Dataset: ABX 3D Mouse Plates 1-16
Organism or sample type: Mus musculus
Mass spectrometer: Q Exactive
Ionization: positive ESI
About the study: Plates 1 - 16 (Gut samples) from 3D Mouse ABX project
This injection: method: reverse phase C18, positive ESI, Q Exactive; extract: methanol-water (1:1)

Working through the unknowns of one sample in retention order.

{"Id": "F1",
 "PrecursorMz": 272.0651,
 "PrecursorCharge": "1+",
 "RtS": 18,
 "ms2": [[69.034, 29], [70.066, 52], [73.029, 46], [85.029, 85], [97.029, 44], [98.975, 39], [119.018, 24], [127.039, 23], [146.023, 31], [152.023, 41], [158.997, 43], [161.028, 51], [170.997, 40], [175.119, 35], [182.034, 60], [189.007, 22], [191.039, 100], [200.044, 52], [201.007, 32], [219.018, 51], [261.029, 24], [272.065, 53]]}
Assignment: Low-mass fragments fit 127.039 C6H7O3+, 97.029 C5H5O2+, 85.029 C4H5O2+, 73.029 C3H5O2+, 70.066 C4H8N+, 69.034 C4H5O+.

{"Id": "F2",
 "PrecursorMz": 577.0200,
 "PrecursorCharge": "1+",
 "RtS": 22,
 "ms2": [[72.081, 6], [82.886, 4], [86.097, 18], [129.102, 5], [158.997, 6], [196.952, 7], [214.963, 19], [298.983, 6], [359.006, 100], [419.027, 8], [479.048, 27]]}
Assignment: Low-mass fragments fit 86.097 C5H12N+, 72.081 C4H10N+.

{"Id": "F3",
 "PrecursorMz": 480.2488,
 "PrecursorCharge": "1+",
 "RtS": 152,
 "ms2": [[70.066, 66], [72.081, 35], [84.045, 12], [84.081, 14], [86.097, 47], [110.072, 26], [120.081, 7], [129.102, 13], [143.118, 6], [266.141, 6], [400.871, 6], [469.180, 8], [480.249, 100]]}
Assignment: Tentative formulas, best first: C27H34N3O5+, score 0.57. If right, neutral C27H33N3O5, [M+H]+. Under C27H34N3O5+: peaks explained: 143.118 C7H15N2O+, 129.102 C6H13N2O+, 120.081 C8H10N+, 110.072 C5H8N3+, 86.097 C5H12N+, 84.081 C5H10N+, 84.045 C4H6NO+, 72.081 C4H10N+, 70.066 C4H8N+.

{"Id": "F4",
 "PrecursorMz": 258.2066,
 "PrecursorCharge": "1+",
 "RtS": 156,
 "ms2": [[70.066, 10, "C4H8N+"], [79.100, 2], [81.070, 3, "C6H9+"], [84.081, 3, "C5H10N+"], [86.025, 2, "C3H4NO2+"], [116.987, 3], [137.868, 2], [140.069, 36], [141.072, 3], [222.186, 9, "C14H24NO+ (loss of 2 H2O)"], [240.196, 49, "C14H26NO2+ (loss of H2O)"], [252.807, 2], [258.207, 100, "C14H28NO3+ precursor"]]}
Assignment: C14H28NO3+; most likely C14H27NO3 as [M+H]+. No structure assigned.
Structure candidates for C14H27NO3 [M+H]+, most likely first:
21% CC1NC(CCCCCCCC(=O)O)CCC1O
79% other

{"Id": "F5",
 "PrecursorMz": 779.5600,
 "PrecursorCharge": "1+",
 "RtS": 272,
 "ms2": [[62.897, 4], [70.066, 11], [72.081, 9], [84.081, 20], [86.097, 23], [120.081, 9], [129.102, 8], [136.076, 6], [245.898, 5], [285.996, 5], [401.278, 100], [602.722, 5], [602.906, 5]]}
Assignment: Low-mass fragments fit 136.076 C8H10NO+, 129.102 C6H13N2O+, 120.081 C8H10N+, 86.097 C5H12N+, 84.081 C5H10N+, 72.081 C4H10N+, 70.066 C4H8N+.

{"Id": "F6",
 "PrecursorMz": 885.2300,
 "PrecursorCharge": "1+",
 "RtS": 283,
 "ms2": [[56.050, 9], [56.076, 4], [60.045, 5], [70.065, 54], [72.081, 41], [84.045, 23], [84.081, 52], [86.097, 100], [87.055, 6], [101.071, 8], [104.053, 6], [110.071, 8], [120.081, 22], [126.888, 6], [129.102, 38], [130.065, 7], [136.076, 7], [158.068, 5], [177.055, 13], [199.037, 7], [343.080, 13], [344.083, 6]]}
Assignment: Low-mass fragments fit 136.076 C8H10NO+, 130.065 C9H8N+, 120.081 C8H10N+, 110.071 C5H8N3+, 101.071 C4H9N2O+, 87.055 C3H7N2O+, 86.097 C5H12N+, 84.081 C5H10N+, 84.045 C4H6NO+, 72.081 C4H10N+, 70.065 C4H8N+, 56.050 C3H6N+.
